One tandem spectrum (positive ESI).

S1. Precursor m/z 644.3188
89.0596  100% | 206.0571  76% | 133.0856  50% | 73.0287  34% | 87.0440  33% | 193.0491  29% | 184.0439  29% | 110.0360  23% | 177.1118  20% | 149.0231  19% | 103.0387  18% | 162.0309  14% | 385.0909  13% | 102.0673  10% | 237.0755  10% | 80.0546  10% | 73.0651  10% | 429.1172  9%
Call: Fragments with one fitting formula: 103.0387 C4H7O3+, 89.0596 C4H9O2+, 87.0440 C4H7O2+, 73.0651 C4H9O+, 73.0287 C3H5O2+. Candidate ion formulas, none certain: C31H51NO11P+, score 0.20. The spectrum may be mixed. Retention time: 11.9 min. Energy setting: 30.

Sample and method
MS platform: Thermo Scientific Q Exactive Plus
MassIVE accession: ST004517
